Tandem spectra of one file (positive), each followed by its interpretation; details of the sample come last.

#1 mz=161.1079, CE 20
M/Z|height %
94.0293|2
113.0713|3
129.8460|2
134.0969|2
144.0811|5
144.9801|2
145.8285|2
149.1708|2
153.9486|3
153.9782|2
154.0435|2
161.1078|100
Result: Best ion formula, uncertain: C10H13N2+. A better scan would help confirm this.

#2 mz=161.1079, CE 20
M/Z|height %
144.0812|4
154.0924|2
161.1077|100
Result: C10H13N2+; most likely C10H12N2 as [M+H]+. No structure assigned.
Peak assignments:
  144.0812: C10H10N+ (loss of NH3)
  161.1077: C10H13N2+ (precursor)
Chance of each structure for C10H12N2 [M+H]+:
  7% Tryptamine, NCCc1c[nH]c2ccccc12
  4% Anatabine, C1=CCC(c2cccnc2)NC1
  89% something else

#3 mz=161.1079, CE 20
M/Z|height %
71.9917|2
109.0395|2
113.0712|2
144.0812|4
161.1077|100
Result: Best ion formula, uncertain: C10H13N2+. A better scan would help confirm this.

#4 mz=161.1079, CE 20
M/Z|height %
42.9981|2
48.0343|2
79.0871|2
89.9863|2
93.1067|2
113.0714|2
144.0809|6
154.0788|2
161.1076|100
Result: Best ion formula, uncertain: C10H13N2+. A better scan would help confirm this.

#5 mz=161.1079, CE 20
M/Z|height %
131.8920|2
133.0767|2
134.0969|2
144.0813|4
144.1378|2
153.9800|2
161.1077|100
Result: C10H13N2+; most likely C10H12N2 as [M+H]+. No structure assigned. A better scan would help confirm this.
Peak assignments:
  133.0767: C8H9N2+ (loss of C2H4)
  134.0969: C9H12N+ (loss of HCN)
  144.0813: C10H10N+ (loss of NH3)
  161.1077: C10H13N2+ (precursor)
Chance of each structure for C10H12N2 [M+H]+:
  15% Anatabine, C1=CCC(c2cccnc2)NC1
  3% Tryptamine, NCCc1c[nH]c2ccccc12
  3% NC1c2cnccc2CC12CC2
  3% 5,7-dimethyl-1H-isoindol-1-amine, Cc1cc(C)c2c(c1)C=NC2N
  76% something else

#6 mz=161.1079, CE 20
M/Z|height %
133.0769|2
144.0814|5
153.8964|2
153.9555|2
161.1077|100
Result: C10H13N2+; most likely C10H12N2 as [M+H]+. No structure assigned.
Peak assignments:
  133.0769: C8H9N2+ (loss of C2H4)
  144.0814: C10H10N+ (loss of NH3)
  161.1077: C10H13N2+ (precursor)
Chance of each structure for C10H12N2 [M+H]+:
  14% Tryptamine, NCCc1c[nH]c2ccccc12
  7% Anatabine, C1=CCC(c2cccnc2)NC1
  3% 6,12-diazatricyclo[7.2.1.02,7]dodeca-2(7),3,5-triene, c1cnc2c(c1)C1CCC(C2)N1
  76% something else

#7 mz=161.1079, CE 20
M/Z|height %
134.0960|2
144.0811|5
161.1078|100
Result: C10H13N2+; most likely C10H12N2 as [M+H]+. No structure assigned. A better scan would help confirm this.
Peak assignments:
  134.0960: C9H12N+ (loss of HCN)
  144.0811: C10H10N+ (loss of NH3)
  161.1078: C10H13N2+ (precursor)
Chance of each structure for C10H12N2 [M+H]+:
  10% Anatabine, C1=CCC(c2cccnc2)NC1
  3% 4,12-diazatricyclo[7.2.1.02,7]dodeca-2(7),3,5-triene, c1cc2c(cn1)C1CCC(C2)N1
  87% something else

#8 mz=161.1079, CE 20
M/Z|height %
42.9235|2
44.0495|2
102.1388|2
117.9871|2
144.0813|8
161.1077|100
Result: C10H13N2+; most likely C10H12N2 as [M+H]+. No structure assigned. A better scan would help confirm this.
Peak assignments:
  44.0495: C2H6N+
  144.0813: C10H10N+ (loss of NH3)
  161.1077: C10H13N2+ (precursor)
Chance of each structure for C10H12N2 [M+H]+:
  13% Anatabine, C1=CCC(c2cccnc2)NC1
  4% Tryptamine, NCCc1c[nH]c2ccccc12
  83% something else

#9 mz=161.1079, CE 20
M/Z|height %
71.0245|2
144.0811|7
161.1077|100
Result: C10H13N2+; most likely C10H12N2 as [M+H]+. No structure assigned. A better scan would help confirm this.
Peak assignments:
  144.0811: C10H10N+ (loss of NH3)
  161.1077: C10H13N2+ (precursor)

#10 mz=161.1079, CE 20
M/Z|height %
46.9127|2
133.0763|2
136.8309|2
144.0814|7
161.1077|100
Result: C10H13N2+; most likely C10H12N2 as [M+H]+. No structure assigned. A better scan would help confirm this.
Peak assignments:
  133.0763: C8H9N2+ (loss of C2H4)
  144.0814: C10H10N+ (loss of NH3)
  161.1077: C10H13N2+ (precursor)
Chance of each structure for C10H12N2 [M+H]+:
  11% Tryptamine, NCCc1c[nH]c2ccccc12
  5% Anatabine, C1=CCC(c2cccnc2)NC1
  3% 6,12-diazatricyclo[7.2.1.02,7]dodeca-2(7),3,5-triene, c1cnc2c(c1)C1CCC(C2)N1
  81% something else

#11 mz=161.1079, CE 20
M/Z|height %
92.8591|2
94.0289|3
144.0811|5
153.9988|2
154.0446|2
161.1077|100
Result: Best ion formula, uncertain: C10H13N2+. A better scan would help confirm this.

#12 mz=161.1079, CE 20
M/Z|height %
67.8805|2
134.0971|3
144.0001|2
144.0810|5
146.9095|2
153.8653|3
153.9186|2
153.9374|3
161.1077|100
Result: Best ion formula, uncertain: C10H13N2+. A better scan would help confirm this.

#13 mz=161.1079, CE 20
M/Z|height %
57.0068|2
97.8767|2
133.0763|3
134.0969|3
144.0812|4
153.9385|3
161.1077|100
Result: C10H13N2+; most likely C10H12N2 as [M+H]+. No structure assigned.
Peak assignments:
  133.0763: C8H9N2+ (loss of C2H4)
  134.0969: C9H12N+ (loss of HCN)
  144.0812: C10H10N+ (loss of NH3)
  161.1077: C10H13N2+ (precursor)
Chance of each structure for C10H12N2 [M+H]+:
  13% Anatabine, C1=CCC(c2cccnc2)NC1
  4% 4,12-diazatricyclo[7.2.1.02,7]dodeca-2(7),3,5-triene, c1cc2c(cn1)C1CCC(C2)N1
  83% something else

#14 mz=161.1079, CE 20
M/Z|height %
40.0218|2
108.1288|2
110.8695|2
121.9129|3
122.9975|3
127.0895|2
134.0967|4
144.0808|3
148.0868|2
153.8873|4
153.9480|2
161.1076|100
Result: Best ion formula, uncertain: C10H13N2+. A better scan would help confirm this.

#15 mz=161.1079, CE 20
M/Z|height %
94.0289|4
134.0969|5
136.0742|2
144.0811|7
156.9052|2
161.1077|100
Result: C10H13N2+; most likely C10H12N2 as [M+H]+. No structure assigned. A better scan would help confirm this.
Peak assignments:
  134.0969: C9H12N+ (loss of HCN)
  144.0811: C10H10N+ (loss of NH3)
  161.1077: C10H13N2+ (precursor)
Chance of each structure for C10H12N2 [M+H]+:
  15% Anatabine, C1=CCC(c2cccnc2)NC1
  12% Tryptamine, NCCc1c[nH]c2ccccc12
  6% NC1c2cnccc2CC12CC2
  4% 4,12-diazatricyclo[7.2.1.02,7]dodeca-2(7),3,5-triene, c1cc2c(cn1)C1CCC(C2)N1
  3% 6,12-diazatricyclo[7.2.1.02,7]dodeca-2(7),3,5-triene, c1cnc2c(c1)C1CCC(C2)N1
  60% something else

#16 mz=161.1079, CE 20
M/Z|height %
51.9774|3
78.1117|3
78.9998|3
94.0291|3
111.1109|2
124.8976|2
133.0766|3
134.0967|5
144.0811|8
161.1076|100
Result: Best ion formula, uncertain: C10H13N2+. A better scan would help confirm this.

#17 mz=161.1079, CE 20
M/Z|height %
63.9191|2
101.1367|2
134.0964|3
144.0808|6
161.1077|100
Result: C10H13N2+; most likely C10H12N2 as [M+H]+. No structure assigned. A better scan would help confirm this.
Peak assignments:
  134.0964: C9H12N+ (loss of HCN)
  144.0808: C10H10N+ (loss of NH3)
  161.1077: C10H13N2+ (precursor)
Chance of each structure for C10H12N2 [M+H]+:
  11% Anatabine, C1=CCC(c2cccnc2)NC1
  3% 4,12-diazatricyclo[7.2.1.02,7]dodeca-2(7),3,5-triene, c1cc2c(cn1)C1CCC(C2)N1
  86% something else

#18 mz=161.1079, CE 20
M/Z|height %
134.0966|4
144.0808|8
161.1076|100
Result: C10H13N2+; most likely C10H12N2 as [M+H]+. No structure assigned. A better scan would help confirm this.
Peak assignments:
  134.0966: C9H12N+ (loss of HCN)
  144.0808: C10H10N+ (loss of NH3)
  161.1076: C10H13N2+ (precursor)
Chance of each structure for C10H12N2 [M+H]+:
  10% Anatabine, C1=CCC(c2cccnc2)NC1
  3% 4,12-diazatricyclo[7.2.1.02,7]dodeca-2(7),3,5-triene, c1cc2c(cn1)C1CCC(C2)N1
  87% something else

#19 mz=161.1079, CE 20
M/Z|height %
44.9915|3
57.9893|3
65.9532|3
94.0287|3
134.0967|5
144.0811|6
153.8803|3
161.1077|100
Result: Best ion formula, uncertain: C10H13N2+. A better scan would help confirm this.

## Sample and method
Sample origin: Bacteroides uniformis
Acquired on: Thermo Orbitrap Exploris 480
Study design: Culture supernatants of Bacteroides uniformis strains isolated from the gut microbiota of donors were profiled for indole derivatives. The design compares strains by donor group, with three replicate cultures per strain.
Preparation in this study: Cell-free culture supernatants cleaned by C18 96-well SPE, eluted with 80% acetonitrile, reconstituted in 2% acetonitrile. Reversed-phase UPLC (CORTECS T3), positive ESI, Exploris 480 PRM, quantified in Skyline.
Material: culture supernatant
Medium: tryptic soy broth
Strain: strain A1
Sample metadata: condition: MECFS
Title: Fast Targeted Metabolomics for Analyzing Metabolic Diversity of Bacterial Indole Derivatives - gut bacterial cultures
